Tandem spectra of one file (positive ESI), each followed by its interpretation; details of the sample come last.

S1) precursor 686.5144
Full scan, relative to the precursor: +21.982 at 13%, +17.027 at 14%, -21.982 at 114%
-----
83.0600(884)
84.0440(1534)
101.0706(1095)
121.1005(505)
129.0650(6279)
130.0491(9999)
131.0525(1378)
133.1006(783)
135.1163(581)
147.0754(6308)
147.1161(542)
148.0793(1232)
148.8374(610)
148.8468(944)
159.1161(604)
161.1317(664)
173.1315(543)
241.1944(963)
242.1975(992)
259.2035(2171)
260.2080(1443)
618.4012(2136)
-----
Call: By mass alone: 173.1315 C13H17+, 161.1317 C12H17+, 159.1161 C12H15+, 147.1161 C11H15+, 147.0754 C5H11N2O3+, 135.1163 C10H15+, 133.1006 C10H13+, 130.0491 C5H8NO3+, 129.0650 C5H9N2O2+, 121.1005 C9H13+, 101.0706 C4H9N2O+, 84.0440 C4H6NO+, 83.0600 C4H7N2+. Often a marker: 84.0440 (glutamate or glutamine fragment); isomers are possible. Observed at 8.9 min. Energy setting: 27.

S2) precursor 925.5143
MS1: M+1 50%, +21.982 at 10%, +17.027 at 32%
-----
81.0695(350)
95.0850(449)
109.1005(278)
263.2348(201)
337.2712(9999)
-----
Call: Likely DLCL 36:4, CCCCCC=CC=CCCCCCCCCC(=O)OCC(O)COP(=O)(O)OCC(O)COP(=O)(O)OCC(O)COC(=O)CCCCCCCCC=CC=CCCCCC or a close isomer (C45H82O15P2, [M+H]+). Likely class: Glycerophospholipids. Observed at 8.7 min. Energy setting: 27.
Candidates for C45H82O15P2 [M+H]+, with the chance of each: DLCL 36:4, CCCCCC=CC=CCCCCCCCCC(=O)OCC(O)COP(=O)(O)OCC(O)COP(=O)(O)OCC(O)COC(=O)CCCCCCCCC=CC=CCCCCC: 40%; something else: 60%
Annotated peaks: 337.2712 C21H37O3+; 95.0850 C7H11+

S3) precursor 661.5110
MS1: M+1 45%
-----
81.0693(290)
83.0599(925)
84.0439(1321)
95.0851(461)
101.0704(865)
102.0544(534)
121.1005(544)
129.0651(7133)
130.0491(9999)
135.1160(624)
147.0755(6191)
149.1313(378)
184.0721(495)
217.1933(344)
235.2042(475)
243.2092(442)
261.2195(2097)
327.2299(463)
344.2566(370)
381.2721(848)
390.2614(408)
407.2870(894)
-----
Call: C39H69N2O6+; most likely C39H68N2O6 as [M+H]+. No structure assigned. Observed at 8.9 min. Energy setting: 27.
Candidates for C39H68N2O6 [M+H]+, with the chance of each: CCCCCC=CCC=CCCCCCCCC(=O)OC(C=CCCCCCC)CCCCCCC(=O)NC(CCC(N)=O)C(=O)O (in silico): 9%; CCCCCC=CCC=CC(CCCCCCC(=O)NC(CCC(N)=O)C(=O)O)OC(=O)CCCCCCCC=CCCCCCC (in silico): 6%; something else: 85%
Annotated peaks: 407.2870 C23H39N2O4+; 390.2614 C23H36NO4+; 381.2721 C21H37N2O4+; 327.2299 C22H31O2+; 261.2195 C18H29O+; 243.2092 C18H27+; 235.2042 C16H27O+; 147.0755 C5H11N2O3+; 135.1160 C10H15+; 130.0491 C5H8NO3+; 129.0651 C5H9N2O2+; 121.1005 C9H13+; 102.0544 C4H8NO2+; 101.0704 C4H9N2O+; 95.0851 C7H11+; 84.0439 C4H6NO+; 83.0599 C4H7N2+

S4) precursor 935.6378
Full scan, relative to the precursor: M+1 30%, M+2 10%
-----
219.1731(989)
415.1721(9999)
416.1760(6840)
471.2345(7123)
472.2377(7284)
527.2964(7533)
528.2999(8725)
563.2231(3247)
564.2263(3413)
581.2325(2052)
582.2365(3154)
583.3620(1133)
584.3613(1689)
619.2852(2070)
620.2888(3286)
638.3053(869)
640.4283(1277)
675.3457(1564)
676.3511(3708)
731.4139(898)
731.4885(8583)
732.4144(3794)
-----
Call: Best ion formula, uncertain: C56H88NO10+. The selected precursor is its M+1 isotope peak. Observed at 9.0 min. Energy setting: 27.

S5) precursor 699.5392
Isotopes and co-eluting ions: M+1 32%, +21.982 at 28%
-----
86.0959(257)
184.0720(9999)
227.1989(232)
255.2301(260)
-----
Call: C39H76N2O6P+; most likely C39H75N2O6P as [M+H]+. No structure assigned. Likely class: Sphingolipids. Observed at 9.7 min. Energy setting: 27.
Annotated peaks: 184.0720 C5H15NO4P+

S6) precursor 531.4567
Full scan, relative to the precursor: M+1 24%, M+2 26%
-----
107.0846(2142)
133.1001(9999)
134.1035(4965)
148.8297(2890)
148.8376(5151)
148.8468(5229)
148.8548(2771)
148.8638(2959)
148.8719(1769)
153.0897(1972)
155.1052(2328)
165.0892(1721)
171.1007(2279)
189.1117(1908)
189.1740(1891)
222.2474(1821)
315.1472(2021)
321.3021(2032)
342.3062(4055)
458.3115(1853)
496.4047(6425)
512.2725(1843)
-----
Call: By mass alone: 133.1001 C10H13+, 107.0846 C8H11+. Observed at 9.4 min. Energy setting: 27.

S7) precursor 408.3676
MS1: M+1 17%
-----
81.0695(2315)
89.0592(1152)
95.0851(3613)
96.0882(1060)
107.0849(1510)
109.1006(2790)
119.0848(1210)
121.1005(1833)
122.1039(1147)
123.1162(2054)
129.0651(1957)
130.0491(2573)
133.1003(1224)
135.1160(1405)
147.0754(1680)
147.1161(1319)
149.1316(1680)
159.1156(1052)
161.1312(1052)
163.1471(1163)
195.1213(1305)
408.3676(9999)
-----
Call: Best ion formula, uncertain: C30H47+. The selected precursor is its M+1 isotope peak. Observed at 9.3 min. Energy setting: 27.

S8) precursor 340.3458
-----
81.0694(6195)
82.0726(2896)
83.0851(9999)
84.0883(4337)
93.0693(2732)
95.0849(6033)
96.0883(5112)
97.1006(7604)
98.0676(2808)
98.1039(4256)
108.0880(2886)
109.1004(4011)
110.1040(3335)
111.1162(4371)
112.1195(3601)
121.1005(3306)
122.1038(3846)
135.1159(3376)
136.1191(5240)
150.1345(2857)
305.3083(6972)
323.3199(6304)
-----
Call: Losses from the precursor: H2O + NH3 to 305.3083. By mass alone: 135.1159 C10H15+, 121.1005 C9H13+, 111.1162 C8H15+, 109.1004 C8H13+, 97.1006 C7H13+, 95.0849 C7H11+, 93.0693 C7H9+, 83.0851 C6H11+, 81.0694 C6H9+. Observed at 8.7 min. Energy setting: 27.

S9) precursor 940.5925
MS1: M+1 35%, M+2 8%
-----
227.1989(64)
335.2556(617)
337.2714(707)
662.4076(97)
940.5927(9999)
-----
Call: Tentatively CC(C)(C)c1cc(CCC(=O)OCC(CO)(COC(=O)CCc2cc(C(C)(C)C)c(O)c(C(C)(C)C)c2)COC(=O)CCc2cc(C(C)(C)C)c(O)c(C(C)(C)C)c2)cc(C(C)(C)C)c1O (C56H84O10, [M+Na]+). The selected precursor is its M+1 isotope peak. Observed at 8.7 min. Energy setting: 27.

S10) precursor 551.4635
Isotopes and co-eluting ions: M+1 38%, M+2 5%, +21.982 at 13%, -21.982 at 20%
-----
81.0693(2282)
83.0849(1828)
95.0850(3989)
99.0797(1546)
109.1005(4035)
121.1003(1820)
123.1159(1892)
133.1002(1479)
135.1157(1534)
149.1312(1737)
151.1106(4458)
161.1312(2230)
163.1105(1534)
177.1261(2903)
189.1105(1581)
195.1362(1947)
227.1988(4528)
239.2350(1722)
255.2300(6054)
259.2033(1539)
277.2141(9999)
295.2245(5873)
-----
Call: Best ion formula, uncertain: C34H63O5+. Observed at 9.1 min. Energy setting: 27.
Annotated peaks: 295.2245 C18H31O3+; 277.2141 C18H29O2+; 259.2033 C18H27O+; 255.2300 C16H31O2+; 239.2350 C16H31O+; 227.1988 C14H27O2+; 195.1362 C12H19O2+; 189.1105 C9H17O4+; 177.1261 C12H17O+; 163.1105 C11H15O+; 161.1312 C12H17+; 151.1106 C10H15O+; 149.1312 C11H17+; 135.1157 C10H15+; 133.1002 C10H13+; 123.1159 C9H15+; 121.1003 C9H13+; 109.1005 C8H13+; 99.0797 C6H11O+; 95.0850 C7H11+; 83.0849 C6H11+; 81.0693 C6H9+

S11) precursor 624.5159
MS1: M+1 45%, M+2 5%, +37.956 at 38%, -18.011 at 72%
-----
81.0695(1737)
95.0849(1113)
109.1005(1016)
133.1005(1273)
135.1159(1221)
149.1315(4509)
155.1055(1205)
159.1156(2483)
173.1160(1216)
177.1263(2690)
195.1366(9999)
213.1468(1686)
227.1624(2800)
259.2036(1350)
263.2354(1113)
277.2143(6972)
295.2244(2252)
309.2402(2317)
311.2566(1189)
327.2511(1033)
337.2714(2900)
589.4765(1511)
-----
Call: C37H70NO6+; most likely C37H66O6 as [M+NH4]+. No structure assigned. Observed at 9.3 min. Energy setting: 27.
Annotated peaks: 589.4765 C37H65O5+ loss of H2O + NH3; 337.2714 C21H37O3+; 327.2511 C19H35O4+; 311.2566 C19H35O3+; 309.2402 C19H33O3+; 295.2244 C18H31O3+; 277.2143 C18H29O2+; 263.2354 C18H31O+; 259.2036 C18H27O+; 227.1624 C13H23O3+; 213.1468 C12H21O3+; 195.1366 C12H19O2+; 177.1263 C12H17O+; 173.1160 C9H17O3+; 159.1156 C12H15+; 155.1055 C9H15O2+; 149.1315 C11H17+; 135.1159 C10H15+; 133.1005 C10H13+; 109.1005 C8H13+; 95.0849 C7H11+; 81.0695 C6H9+

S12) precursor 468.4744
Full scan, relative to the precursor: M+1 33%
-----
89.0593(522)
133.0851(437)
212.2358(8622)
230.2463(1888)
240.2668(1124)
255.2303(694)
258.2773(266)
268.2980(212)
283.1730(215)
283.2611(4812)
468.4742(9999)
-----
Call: Best ion formula, uncertain: C30H62NO2+. Observed at 8.9 min. Energy setting: 27.
Annotated peaks: 468.4742 precursor; 283.2611 C18H35O2+ loss of C12H27N; 255.2303 C16H31O2+; 240.2668 C16H34N+; 230.2463 C14H32NO+; 212.2358 C14H30N+

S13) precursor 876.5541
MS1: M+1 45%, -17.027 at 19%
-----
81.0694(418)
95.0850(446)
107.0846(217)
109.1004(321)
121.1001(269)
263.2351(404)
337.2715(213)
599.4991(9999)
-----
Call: Tentatively the lipid PI 36:4 (C45H79O13P, [M+NH4]+). Observed at 9.4 min. Energy setting: 27.
Annotated peaks: 599.4991 C39H67O4+; 263.2351 C18H31O+; 95.0850 C7H11+; 81.0694 C6H9+

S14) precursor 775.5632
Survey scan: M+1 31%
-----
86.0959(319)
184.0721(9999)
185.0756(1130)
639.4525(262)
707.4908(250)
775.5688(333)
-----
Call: Likely the lipid PC 34:2;O (C42H80NO9P, [M+H]+). The selected precursor is its M+1 isotope peak. Observed at 9.3 min. Energy setting: 27.

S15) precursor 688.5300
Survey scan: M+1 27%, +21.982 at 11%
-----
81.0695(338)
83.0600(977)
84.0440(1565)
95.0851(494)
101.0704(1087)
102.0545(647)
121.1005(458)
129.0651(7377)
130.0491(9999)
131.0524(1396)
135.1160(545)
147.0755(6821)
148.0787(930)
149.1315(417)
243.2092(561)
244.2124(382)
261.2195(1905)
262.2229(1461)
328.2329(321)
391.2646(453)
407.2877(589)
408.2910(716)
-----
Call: Tentatively CCCCCC=CCC=CCCCCCCCC(=O)OC(C)CCCC=CCC=CCCCCCCCC(=O)NC(CCC(N)=O)C(=O)O or a related isomer (C41H70N2O6, [M+H]+). Likely class: Carboxylic acids and derivatives. The selected precursor is its M+1 isotope peak. Observed at 8.9 min. Energy setting: 27.

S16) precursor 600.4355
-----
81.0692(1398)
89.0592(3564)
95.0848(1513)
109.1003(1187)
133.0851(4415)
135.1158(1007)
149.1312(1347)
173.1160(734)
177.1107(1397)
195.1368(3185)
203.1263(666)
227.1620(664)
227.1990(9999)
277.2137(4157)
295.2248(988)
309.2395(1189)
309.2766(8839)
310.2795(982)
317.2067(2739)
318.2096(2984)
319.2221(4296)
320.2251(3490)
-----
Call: By mass alone: 149.1312 C11H17+, 135.1158 C10H15+, 109.1003 C8H13+, 95.0848 C7H11+, 89.0592 C4H9O2+, 81.0692 C6H9+. Often a marker: 89.0592 (polyethylene glycol unit); isomers are possible. The spectrum may be mixed. Observed at 9.7 min. Energy setting: 27.

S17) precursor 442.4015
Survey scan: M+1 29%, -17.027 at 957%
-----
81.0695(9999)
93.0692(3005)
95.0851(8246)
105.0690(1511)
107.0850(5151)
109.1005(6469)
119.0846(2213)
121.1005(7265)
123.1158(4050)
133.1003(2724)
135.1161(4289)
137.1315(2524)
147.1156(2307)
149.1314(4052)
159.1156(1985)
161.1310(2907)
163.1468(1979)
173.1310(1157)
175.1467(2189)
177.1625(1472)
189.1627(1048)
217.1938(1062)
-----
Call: Composition C30H52NO+; not identified further. A better scan would help confirm this. Observed at 9.3 min. Energy setting: 27.
Annotated peaks: 217.1938 C16H25+; 189.1627 C14H21+; 177.1625 C13H21+; 175.1467 C13H19+; 173.1310 C13H17+; 163.1468 C12H19+; 161.1310 C12H17+; 159.1156 C12H15+; 149.1314 C11H17+; 147.1156 C11H15+; 137.1315 C10H17+; 135.1161 C10H15+; 133.1003 C10H13+; 123.1158 C9H15+; 121.1005 C9H13+; 119.0846 C9H11+; 109.1005 C8H13+; 107.0850 C8H11+; 105.0690 C8H9+; 95.0851 C7H11+; 93.0692 C7H9+; 81.0695 C6H9+

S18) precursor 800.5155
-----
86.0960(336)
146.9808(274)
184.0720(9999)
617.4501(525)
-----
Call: Best ion formula, uncertain: C44H76NNaO8P+. Likely class: Glycerophospholipids. The spectrum may be mixed. Observed at 9.3 min. Energy setting: 27.

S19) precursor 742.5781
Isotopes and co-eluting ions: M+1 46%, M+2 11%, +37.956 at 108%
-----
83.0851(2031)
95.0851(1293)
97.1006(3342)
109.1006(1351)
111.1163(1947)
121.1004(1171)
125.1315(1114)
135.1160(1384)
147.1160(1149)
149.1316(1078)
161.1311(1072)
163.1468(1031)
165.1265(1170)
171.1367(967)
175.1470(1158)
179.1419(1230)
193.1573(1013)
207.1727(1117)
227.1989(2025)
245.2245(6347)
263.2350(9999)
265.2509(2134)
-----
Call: Best ion formula, uncertain: C42H80NO9+. Observed at 9.2 min. Energy setting: 27.
Annotated peaks: 265.2509 C18H33O+; 263.2350 C18H31O+; 245.2245 C18H29+; 227.1989 C14H27O2+; 207.1727 C14H23O+; 193.1573 C13H21O+; 179.1419 C12H19O+; 175.1470 C13H19+; 171.1367 C10H19O2+; 165.1265 C11H17O+; 163.1468 C12H19+; 161.1311 C12H17+; 149.1316 C11H17+; 147.1160 C11H15+; 135.1160 C10H15+; 125.1315 C9H17+; 121.1004 C9H13+; 111.1163 C8H15+; 109.1006 C8H13+; 97.1006 C7H13+; 95.0851 C7H11+; 83.0851 C6H11+

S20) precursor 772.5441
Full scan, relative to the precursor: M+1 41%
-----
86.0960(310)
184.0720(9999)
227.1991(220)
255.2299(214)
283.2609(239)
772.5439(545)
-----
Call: Likely the lipid PC 34:3;O (C42H78NO9P, [M+H]+). Observed at 8.6 min. Energy setting: 27.
Annotated peaks: 772.5439 precursor; 184.0720 C5H15NO4P+

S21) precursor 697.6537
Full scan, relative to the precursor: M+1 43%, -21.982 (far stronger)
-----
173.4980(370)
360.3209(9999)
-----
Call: Best ion formula, uncertain: C44H86N2NaO2+. Observed at 8.6 min. Energy setting: 27.
Annotated peaks: 360.3209 C22H43NNaO+

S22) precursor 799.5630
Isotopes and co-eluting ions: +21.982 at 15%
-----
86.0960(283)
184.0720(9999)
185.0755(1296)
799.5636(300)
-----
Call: Likely the lipid PC 36:4;O (C44H80NO9P, [M+H]+). The selected precursor is its M+1 isotope peak. Observed at 8.6 min. Energy setting: 27.

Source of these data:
Sample origin: Helicoverpa armigera
Acquired on: Thermo Fusion Tribrid Orbitrap
Treatment: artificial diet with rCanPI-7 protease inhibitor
Medium: artificial diet
Material: whole larvae
Method: positive mode
Time: late response (48 h)
Run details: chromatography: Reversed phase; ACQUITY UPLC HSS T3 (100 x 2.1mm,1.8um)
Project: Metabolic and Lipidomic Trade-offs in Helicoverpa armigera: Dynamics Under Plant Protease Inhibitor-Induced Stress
